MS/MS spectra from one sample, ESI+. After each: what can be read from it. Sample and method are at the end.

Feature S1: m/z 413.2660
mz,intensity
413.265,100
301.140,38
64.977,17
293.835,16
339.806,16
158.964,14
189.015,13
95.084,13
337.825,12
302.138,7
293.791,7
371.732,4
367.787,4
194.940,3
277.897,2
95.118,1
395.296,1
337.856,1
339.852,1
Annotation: Tentatively Diisooctyl phthalate, CC(C)CCCCCOC(=O)c1ccccc1C(=O)OCCCCCC(C)C or a related isomer (C24H38O4, [M+Na]+).

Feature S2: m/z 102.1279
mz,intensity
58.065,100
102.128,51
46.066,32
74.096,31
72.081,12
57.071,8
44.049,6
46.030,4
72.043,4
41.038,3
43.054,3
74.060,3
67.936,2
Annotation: [M+H]+ of C6H15N, probably Triethylamine, CCN(CC)CC. Class: Organonitrogen compounds.
Ranked candidates for C6H15N [M+H]+: Triethylamine, CCN(CC)CC (0.80); something else (0.20)
Peak formulas, by exact mass: 102.128 C6H16N+ precursor; 74.096 C4H12N+ (C2H4 lost); 72.081 C4H10N+ (C2H6 lost); 58.065 C3H8N+ (C3H8 lost); 46.066 C2H8N+ (C4H8 lost); 44.049 C2H6N+ (C4H10 lost)

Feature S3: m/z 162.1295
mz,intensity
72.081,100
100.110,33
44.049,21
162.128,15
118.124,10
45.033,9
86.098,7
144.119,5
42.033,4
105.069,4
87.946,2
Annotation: Fragments with one fitting formula: 72.081 C4H10N+, 44.049 C2H6N+. Formula: undetermined. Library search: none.

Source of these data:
Organism: Homo sapiens
MS platform: 6545 Q-TOF LC/MS
Title: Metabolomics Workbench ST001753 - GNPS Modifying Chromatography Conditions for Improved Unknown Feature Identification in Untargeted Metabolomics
Keywords: GNPS
